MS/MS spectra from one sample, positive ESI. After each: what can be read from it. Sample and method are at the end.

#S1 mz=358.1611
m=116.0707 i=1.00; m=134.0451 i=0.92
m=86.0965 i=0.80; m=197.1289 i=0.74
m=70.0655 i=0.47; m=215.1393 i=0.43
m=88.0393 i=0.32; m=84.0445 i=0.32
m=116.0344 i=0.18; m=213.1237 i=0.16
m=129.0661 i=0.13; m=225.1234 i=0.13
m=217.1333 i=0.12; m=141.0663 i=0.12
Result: C15H24N3O7+; most likely C15H23N3O7 as [M+H]+. No structure assigned. Estimated probability 0.77. It comes off at 116 s.
Assigned peaks: 70.0655 C4H8N+ | 84.0445 C4H6NO+ | 86.0965 C5H12N+ | 88.0393 C3H6NO2+ | 116.0344 C4H6NO3+ | 116.0707 C5H10NO2+ | 129.0661 C5H9N2O2+ | 134.0451 C4H8NO4+ | 141.0663 C6H9N2O2+ | 197.1289 C10H17N2O2+ (C5H7NO5 lost) | 213.1237 C10H17N2O3+ (C5H7NO4 lost) | 215.1393 C10H19N2O3+ (C5H5NO4 lost) | 217.1333 C13H17N2O+ (C2H7NO6 lost) | 225.1234 C11H17N2O3+ (C4H7NO4 lost)

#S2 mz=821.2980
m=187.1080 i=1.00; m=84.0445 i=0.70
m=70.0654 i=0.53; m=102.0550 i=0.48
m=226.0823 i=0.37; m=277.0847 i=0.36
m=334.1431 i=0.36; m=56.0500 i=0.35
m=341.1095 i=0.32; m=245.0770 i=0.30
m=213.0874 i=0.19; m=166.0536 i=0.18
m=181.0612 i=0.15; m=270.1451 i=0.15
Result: Low-mass fragments fit 102.0550 C4H8NO2+, 84.0445 C4H6NO+, 70.0654 C4H8N+, 56.0500 C3H6N+. It comes off at 29 s.

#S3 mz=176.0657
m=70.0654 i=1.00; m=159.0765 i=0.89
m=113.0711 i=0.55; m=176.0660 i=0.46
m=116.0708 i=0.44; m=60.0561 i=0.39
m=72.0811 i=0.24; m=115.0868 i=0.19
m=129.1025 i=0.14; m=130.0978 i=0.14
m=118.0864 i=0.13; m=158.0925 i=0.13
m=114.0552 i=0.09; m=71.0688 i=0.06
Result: Low-mass fragments fit 113.0711 C5H9N2O+. It comes off at 23 s.

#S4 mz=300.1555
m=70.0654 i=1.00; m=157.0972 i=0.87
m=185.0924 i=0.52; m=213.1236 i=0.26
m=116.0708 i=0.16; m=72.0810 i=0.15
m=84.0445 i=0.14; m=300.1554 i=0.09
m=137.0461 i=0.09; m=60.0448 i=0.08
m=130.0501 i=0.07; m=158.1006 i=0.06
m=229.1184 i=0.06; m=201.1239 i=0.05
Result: Likely Ser-Pro-Pro, NC(CO)C(=O)N1CCCC1C(=O)N1CCCC1C(=O)O or a close isomer (C13H21N3O5, [M+H]+). Estimated probability 0.74. It comes off at 31 s.
Assigned peaks: 60.0448 C2H6NO+ | 70.0654 C4H8N+ | 72.0810 C4H10N+ | 84.0445 C4H6NO+ | 116.0708 C5H10NO2+ (C8H12N2O3 lost) | 130.0501 C5H8NO3+ (C8H14N2O2 lost) | 157.0972 C7H13N2O2+ (C6H9NO3 lost) | 185.0924 C8H13N2O3+ (C5H9NO2 lost) | 201.1239 C9H17N2O3+ (C4H5NO2 lost) | 213.1236 C10H17N2O3+ (C3H5NO2 lost) | 229.1184 C10H17N2O4+ (C3H5NO lost) | 300.1554 C13H22N3O5+ (precursor)
Ranked candidates for C13H21N3O5 [M+H]+: Ser-Pro-Pro, NC(CO)C(=O)N1CCCC1C(=O)N1CCCC1C(=O)O (74%) | not listed (26%)

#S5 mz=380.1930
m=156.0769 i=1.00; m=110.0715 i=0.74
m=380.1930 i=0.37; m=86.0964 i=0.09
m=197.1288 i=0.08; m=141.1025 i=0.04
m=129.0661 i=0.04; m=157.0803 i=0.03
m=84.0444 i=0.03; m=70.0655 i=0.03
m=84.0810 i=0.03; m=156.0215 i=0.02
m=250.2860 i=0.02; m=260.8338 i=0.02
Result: Tentative composition C17H26N5O5+. Estimated probability 0.84. It comes off at 45 s.
Assigned peaks: 86.0964 C5H12N+ | 110.0715 C5H8N3+ | 141.1025 C7H13N2O+ | 156.0769 C6H10N3O2+ | 197.1288 C10H17N2O2+ (C7H9N3O3 lost) | 380.1930 C17H26N5O5+ (precursor)

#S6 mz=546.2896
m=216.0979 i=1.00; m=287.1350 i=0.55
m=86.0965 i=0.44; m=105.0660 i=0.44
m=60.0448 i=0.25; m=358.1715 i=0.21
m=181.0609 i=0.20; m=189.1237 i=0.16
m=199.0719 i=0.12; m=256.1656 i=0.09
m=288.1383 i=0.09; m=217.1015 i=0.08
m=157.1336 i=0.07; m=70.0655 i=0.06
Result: Low-mass fragments fit 157.1336 C8H17N2O+, 105.0660 C3H9N2O2+, 86.0965 C5H12N+, 70.0655 C4H8N+, 60.0448 C2H6NO+. It comes off at 54 s.

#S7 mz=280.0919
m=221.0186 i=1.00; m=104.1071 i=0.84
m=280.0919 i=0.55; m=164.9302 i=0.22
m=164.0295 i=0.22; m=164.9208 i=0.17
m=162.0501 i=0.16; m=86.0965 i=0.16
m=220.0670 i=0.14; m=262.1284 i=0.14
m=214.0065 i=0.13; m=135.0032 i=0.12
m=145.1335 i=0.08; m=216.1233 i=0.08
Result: Likely Glycero-3-phosphocholine, C[N+](C)(C)CCOP(=O)([O-])OCC(O)CO (C8H20NO6P, [M+Na]+). Class: Glycerophospholipids. Estimated probability 0.81. It comes off at 18 s.
Assigned peaks: 86.0965 C5H12N+ (C3H8NaO6P lost) | 104.1071 C5H14NO+ choline | 221.0186 C5H11NaO6P+ (*CCOP(=O)([O-])OCC(O)CO) | 280.0919 C8H20NNaO6P+ (precursor)
Ranked candidates for C8H20NO6P [M+Na]+: Glycero-3-phosphocholine, C[N+](C)(C)CCOP(=O)([O-])OCC(O)CO (81%) | beta-glycerylphosphocholine, C[N+](C)(C)CCOP(=O)([O-])OC(CO)CO (3%) | not listed (16%)

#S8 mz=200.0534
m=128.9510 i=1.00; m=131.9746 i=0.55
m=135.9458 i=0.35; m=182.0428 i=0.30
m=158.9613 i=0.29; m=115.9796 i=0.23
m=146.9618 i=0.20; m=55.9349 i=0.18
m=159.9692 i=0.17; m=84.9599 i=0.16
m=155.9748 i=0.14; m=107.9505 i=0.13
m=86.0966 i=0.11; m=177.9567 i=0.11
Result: Precursor loses H2O to 182.0428. It comes off at 45 s.

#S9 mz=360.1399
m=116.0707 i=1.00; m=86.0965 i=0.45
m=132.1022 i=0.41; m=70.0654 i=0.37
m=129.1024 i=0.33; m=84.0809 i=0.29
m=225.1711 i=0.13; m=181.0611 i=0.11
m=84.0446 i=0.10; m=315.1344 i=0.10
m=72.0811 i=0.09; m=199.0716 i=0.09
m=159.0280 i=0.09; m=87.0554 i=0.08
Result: Ranked ion formulas (unconfirmed): C14H22N3O8+ (88% of fragment height). The first would be C14H21N3O8 as [M+H]+. Assuming C14H22N3O8+: peaks explained: 199.0716 C8H11N2O4+, 181.0611 C8H9N2O3+, 132.1022 C6H14NO2+, 129.1024 C6H13N2O+, 116.0707 C5H10NO2+, 87.0554 C3H7N2O+, 86.0965 C5H12N+, 84.0809 C5H10N+, 84.0446 C4H6NO+, 72.0811 C4H10N+, 70.0654 C4H8N+. It comes off at 22 s.

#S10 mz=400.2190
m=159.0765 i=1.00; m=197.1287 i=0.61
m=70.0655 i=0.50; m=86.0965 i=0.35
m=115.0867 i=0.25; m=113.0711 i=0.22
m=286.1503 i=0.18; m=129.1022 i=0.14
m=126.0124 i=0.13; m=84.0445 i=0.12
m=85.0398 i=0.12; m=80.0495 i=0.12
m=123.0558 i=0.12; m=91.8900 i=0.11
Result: C17H30N5O6+; most likely C17H29N5O6 as [M+H]+. No structure assigned. Estimated probability 0.82. It comes off at 117 s.
Assigned peaks: 70.0655 C4H8N+ | 80.0495 C5H6N+ | 84.0445 C4H6NO+ | 85.0398 C3H5N2O+ | 86.0965 C5H12N+ | 113.0711 C5H9N2O+ | 115.0867 C5H11N2O+ | 123.0558 C6H7N2O+ | 129.1022 C6H13N2O+ | 159.0765 C6H11N2O3+ | 197.1287 C10H17N2O2+ | 286.1503 C11H20N5O4+ (C6H10O2 lost)
Ranked candidates for C17H29N5O6 [M+H]+: CCC(C)C(NC(=O)C1CCC(=O)N1)C(=O)NC(CCCNC(N)=O)C(=O)O (in silico) (14%) | CC(C)CC(NC(=O)C1CCC(=O)N1)C(=O)NC(CCCNC(N)=O)C(=O)O (in silico) (9%) | not listed (77%)

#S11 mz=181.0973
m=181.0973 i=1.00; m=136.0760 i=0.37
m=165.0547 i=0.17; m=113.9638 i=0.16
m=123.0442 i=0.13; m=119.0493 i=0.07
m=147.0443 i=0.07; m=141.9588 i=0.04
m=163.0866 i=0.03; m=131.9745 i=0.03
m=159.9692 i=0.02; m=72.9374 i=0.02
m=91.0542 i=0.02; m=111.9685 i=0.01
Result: Tentative composition C9H13N2O2+. Estimated probability 0.89. It comes off at 26 s.
Assigned peaks: 91.0542 C7H7+ (C2H6N2O2 lost) | 119.0493 C8H7O+ (CH6N2O lost) | 123.0442 C7H7O2+ (C2H6N2 lost) | 136.0760 C8H10NO+ (CH3NO lost) | 163.0866 C9H11N2O+ (H2O lost) | 181.0973 C9H13N2O2+ (precursor)

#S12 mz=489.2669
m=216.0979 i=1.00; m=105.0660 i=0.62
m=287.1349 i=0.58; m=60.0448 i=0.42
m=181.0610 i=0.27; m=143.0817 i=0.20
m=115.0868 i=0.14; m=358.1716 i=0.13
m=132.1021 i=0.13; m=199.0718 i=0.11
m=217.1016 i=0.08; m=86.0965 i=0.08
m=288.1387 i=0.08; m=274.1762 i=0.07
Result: Low-mass fragments fit 143.0817 C6H11N2O2+, 132.1021 C6H14NO2+, 115.0868 C5H11N2O+, 105.0660 C3H9N2O2+, 86.0965 C5H12N+, 60.0448 C2H6NO+. It comes off at 85 s.

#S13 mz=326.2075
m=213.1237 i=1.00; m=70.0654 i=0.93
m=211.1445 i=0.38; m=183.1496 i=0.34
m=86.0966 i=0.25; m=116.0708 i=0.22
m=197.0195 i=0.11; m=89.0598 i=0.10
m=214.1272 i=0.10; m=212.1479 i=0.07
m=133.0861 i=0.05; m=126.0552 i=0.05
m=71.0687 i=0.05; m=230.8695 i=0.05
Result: [M+H]+ of C16H27N3O4; a weak lead is Ile-Pro-Pro, CCC(C)C(N)C(=O)N1CCCC1C(=O)N1CCCC1C(=O)O or something close to it. Estimated probability 0.55. It comes off at 115 s.
Assigned peaks: 70.0654 C4H8N+ | 86.0966 C5H12N+ | 116.0708 C5H10NO2+ | 126.0552 C6H8NO2+ | 183.1496 C10H19N2O+ (C6H9NO3 lost) | 211.1445 C11H19N2O2+ (C5H9NO2 lost) | 213.1237 C10H17N2O3+ (C6H11NO lost)
Ranked candidates for C16H27N3O4 [M+H]+: Ile-Pro-Pro, CCC(C)C(N)C(=O)N1CCCC1C(=O)N1CCCC1C(=O)O (55%) | Leu-Pro-Pro, CC(C)CC(N)C(=O)N1CCCC1C(=O)N1CCCC1C(=O)O (13%) | not listed (32%)

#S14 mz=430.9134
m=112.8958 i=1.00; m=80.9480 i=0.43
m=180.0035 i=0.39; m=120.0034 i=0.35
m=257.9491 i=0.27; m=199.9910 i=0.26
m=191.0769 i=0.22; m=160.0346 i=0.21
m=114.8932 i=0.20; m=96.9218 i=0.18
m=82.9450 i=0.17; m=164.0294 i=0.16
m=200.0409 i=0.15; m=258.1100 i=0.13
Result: Reads as inorganic or metal-containing ion. Estimated probability 0.80. It comes off at 14 s.

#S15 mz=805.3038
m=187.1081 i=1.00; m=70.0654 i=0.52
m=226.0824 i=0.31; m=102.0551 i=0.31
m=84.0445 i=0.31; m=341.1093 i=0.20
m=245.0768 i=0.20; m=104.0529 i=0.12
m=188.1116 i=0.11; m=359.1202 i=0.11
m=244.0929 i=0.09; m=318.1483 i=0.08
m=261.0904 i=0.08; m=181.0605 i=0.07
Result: Low-mass fragments fit 102.0551 C4H8NO2+, 84.0445 C4H6NO+, 70.0654 C4H8N+. It comes off at 123 s.

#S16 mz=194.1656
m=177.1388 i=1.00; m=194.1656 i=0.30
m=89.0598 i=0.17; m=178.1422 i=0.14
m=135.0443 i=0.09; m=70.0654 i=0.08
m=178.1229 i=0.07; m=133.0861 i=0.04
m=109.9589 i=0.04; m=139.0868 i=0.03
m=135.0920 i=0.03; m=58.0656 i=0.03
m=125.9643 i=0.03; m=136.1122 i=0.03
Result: Tentative composition C11H20N3+. The call may need more than this one scan. Estimated probability 0.84. It comes off at 83 s.
Assigned peaks: 70.0654 C4H8N+ (C7H12N2 lost) | 177.1388 C11H17N2+ (NH3 lost) | 194.1656 C11H20N3+ (precursor)

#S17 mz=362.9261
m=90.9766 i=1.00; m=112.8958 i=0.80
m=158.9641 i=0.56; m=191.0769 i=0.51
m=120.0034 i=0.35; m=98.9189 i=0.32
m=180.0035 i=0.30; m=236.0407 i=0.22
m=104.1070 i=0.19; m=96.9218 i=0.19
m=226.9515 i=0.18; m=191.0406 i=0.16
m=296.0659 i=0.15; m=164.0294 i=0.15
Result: Reads as salt cluster ion (C5H5O10Na6+). A better scan would help confirm this. Estimated probability 0.92. It comes off at 14 s.

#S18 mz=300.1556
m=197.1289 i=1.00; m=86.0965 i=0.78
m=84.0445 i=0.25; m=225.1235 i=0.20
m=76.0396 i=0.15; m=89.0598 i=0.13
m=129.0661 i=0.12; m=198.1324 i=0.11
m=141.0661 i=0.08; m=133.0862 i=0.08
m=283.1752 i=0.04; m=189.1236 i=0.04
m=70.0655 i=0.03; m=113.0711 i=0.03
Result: C13H22N3O5+; most likely C13H21N3O5 as [M+H]+. No structure assigned. Estimated probability 0.80. It comes off at 120 s.
Assigned peaks: 76.0396 C2H6NO2+ | 84.0445 C4H6NO+ | 86.0965 C5H12N+ | 89.0598 C4H9O2+ | 129.0661 C5H9N2O2+ (C8H13NO3 lost) | 133.0862 C6H13O3+ (C7H9N3O2 lost) | 141.0661 C6H9N2O2+ (C7H13NO3 lost) | 197.1289 C10H17N2O2+ (C3H5NO3 lost) | 225.1235 C11H17N2O3+ (C2H5NO2 lost)

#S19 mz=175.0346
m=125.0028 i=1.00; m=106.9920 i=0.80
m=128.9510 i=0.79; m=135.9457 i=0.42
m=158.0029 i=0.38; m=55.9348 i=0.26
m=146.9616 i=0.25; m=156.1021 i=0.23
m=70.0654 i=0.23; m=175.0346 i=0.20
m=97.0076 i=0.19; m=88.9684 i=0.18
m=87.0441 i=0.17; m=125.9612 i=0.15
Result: Unassigned. It comes off at 92 s.

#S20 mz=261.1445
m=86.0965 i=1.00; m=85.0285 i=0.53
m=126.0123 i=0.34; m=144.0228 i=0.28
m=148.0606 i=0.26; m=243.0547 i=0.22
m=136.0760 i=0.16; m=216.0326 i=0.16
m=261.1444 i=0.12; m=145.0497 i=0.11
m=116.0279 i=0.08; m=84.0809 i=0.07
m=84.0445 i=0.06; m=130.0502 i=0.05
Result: [M+H]+ of C11H20N2O5; a weak lead is Leu-Glu, CC(C)CC(N)C(=O)NC(CCC(=O)O)C(=O)O or something close to it. Class: Carboxylic acids and derivatives. Estimated probability 0.56. It comes off at 25 s.
Assigned peaks: 84.0445 C4H6NO+ (C7H15NO4 lost) | 84.0809 C5H10N+ (C6H11NO5 lost) | 85.0285 C4H5O2+ (C7H16N2O3 lost) | 86.0965 C5H12N+ (C6H9NO5 lost) | 130.0502 C5H8NO3+ (C6H13NO2 lost) | 136.0760 C8H10NO+ (C3H11NO4 lost) | 145.0497 C6H9O4+ (C5H12N2O lost) | 148.0606 C5H10NO4+ (C6H11NO lost) | 261.1444 C11H21N2O5+ (precursor)

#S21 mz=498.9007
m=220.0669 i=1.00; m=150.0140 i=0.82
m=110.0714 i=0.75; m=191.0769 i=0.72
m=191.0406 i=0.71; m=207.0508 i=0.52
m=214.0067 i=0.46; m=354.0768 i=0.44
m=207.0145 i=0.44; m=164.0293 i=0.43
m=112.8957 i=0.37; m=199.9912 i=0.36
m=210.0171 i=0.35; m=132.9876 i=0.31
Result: Low-mass fragments fit 110.0714 C5H8N3+. It comes off at 15 s.

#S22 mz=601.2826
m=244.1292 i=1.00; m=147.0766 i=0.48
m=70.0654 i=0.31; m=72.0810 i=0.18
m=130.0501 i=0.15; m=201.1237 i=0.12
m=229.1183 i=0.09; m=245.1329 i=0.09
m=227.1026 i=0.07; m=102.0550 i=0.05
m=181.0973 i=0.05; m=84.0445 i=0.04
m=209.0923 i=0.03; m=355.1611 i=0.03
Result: Low-mass fragments fit 147.0766 C5H11N2O3+, 130.0501 C5H8NO3+, 72.0810 C4H10N+, 70.0654 C4H8N+. It comes off at 32 s.

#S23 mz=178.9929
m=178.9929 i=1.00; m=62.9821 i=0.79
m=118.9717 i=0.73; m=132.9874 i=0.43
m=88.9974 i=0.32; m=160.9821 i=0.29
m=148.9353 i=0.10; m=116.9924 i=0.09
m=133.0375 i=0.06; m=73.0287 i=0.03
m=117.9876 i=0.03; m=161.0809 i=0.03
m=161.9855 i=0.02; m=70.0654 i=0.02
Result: Precursor loses H2O to 160.9821, CH2O2 to 132.9874, C2H4O2 to 118.9717. It comes off at 17 s.

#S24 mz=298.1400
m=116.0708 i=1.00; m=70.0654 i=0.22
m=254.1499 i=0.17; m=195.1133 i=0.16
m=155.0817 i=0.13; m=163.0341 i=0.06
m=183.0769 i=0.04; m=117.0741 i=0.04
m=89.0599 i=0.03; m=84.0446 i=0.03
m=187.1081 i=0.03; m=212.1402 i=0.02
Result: C13H20N3O5+; most likely C13H19N3O5 as [M+H]+. No structure assigned. Estimated probability 0.83. It comes off at 49 s.
Assigned peaks: 70.0654 C4H8N+ | 116.0708 C5H10NO2+ (C8H10N2O3 lost) | 155.0817 C7H11N2O2+ (C6H9NO3 lost) | 163.0341 C4H7N2O5+ (C9H13N lost) | 183.0769 C8H11N2O3+ (C5H9NO2 lost) | 195.1133 C10H15N2O2+ (C3H5NO3 lost) | 254.1499 C12H20N3O3+ (CO2 lost)
Ranked candidates for C13H19N3O5 [M+H]+: CC(NC(=O)C1CCC(=O)N1)C(=O)N1CCCC1C(=O)O (in silico) (22%) | not listed (78%)

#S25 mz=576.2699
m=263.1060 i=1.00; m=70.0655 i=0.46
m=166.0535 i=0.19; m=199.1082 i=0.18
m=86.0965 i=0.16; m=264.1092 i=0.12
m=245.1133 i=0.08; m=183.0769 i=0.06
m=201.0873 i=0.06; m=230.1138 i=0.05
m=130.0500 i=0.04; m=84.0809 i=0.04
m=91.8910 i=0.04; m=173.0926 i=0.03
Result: Low-mass fragments fit 86.0965 C5H12N+, 70.0655 C4H8N+. It comes off at 128 s.

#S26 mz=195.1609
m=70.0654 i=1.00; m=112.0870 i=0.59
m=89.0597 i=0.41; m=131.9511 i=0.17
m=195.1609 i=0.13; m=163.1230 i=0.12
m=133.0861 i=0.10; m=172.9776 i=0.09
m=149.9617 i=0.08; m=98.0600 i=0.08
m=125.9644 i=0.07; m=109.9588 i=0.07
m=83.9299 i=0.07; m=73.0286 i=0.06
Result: Tentative composition C10H19N4+. Estimated probability 0.53. It comes off at 55 s.
Assigned peaks: 70.0654 C4H8N+ (C6H11N3 lost) | 112.0870 C5H10N3+ (C5H9N lost) | 195.1609 C10H19N4+ (precursor)

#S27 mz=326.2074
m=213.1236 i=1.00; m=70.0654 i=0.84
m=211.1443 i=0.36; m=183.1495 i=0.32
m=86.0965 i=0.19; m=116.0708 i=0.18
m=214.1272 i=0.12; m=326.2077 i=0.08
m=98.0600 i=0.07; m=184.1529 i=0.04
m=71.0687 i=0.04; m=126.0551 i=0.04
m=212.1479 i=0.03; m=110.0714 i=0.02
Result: [M+H]+ of C16H27N3O4; a weak lead is Ile-Pro-Pro, CCC(C)C(N)C(=O)N1CCCC1C(=O)N1CCCC1C(=O)O or something close to it. Class: Polypeptides. Estimated probability 0.57. It comes off at 37 s.
Assigned peaks: 70.0654 C4H8N+ | 86.0965 C5H12N+ | 98.0600 C5H8NO+ | 116.0708 C5H10NO2+ | 183.1495 C10H19N2O+ (C6H9NO3 lost) | 211.1443 C11H19N2O2+ (C5H9NO2 lost) | 213.1236 C10H17N2O3+ (C6H11NO lost) | 326.2077 C16H28N3O4+ (precursor)
Ranked candidates for C16H27N3O4 [M+H]+: Ile-Pro-Pro, CCC(C)C(N)C(=O)N1CCCC1C(=O)N1CCCC1C(=O)O (57%) | Leu-Pro-Pro, CC(C)CC(N)C(=O)N1CCCC1C(=O)N1CCCC1C(=O)O (13%) | not listed (30%)

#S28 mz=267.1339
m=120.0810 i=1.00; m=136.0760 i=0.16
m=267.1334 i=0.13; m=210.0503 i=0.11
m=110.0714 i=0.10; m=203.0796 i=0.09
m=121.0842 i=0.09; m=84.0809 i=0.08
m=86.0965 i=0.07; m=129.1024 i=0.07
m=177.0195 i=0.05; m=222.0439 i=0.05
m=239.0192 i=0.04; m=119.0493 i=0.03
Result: C13H19N2O4+; most likely C13H18N2O4 as [M+H]+. No structure assigned. Estimated probability 0.90. It comes off at 30 s.
Assigned peaks: 84.0809 C5H10N+ (C8H9NO4 lost) | 86.0965 C5H12N+ (C8H7NO4 lost) | 120.0810 C8H10N+ (C5H9NO4 lost) | 129.1024 C6H13N2O+ (C7H6O3 lost) | 136.0760 C8H10NO+ (C5H9NO3 lost) | 267.1334 C13H19N2O4+ (precursor)

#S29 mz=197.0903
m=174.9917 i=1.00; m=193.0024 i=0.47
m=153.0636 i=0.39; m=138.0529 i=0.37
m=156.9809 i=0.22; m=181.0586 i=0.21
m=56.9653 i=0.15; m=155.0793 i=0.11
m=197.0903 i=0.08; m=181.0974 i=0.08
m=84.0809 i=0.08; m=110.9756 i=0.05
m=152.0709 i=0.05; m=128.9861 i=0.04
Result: Composition C7H14N2NaO3+; not identified further. Another ion of the same compound would help confirm this. Some main peaks are unassigned, so the spectrum may be mixed. It comes off at 23 s.

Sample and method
Sample origin: Homo sapiens
Acquired on: Q Exactive
Preparation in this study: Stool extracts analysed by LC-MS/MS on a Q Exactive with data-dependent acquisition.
Study design: The design supports comparisons over treatment time and between disease groups.
Material: feces
Time: week 2
Clinical group: ulcerative colitis
Study: Untargeted Metabolomics Samples UCSD
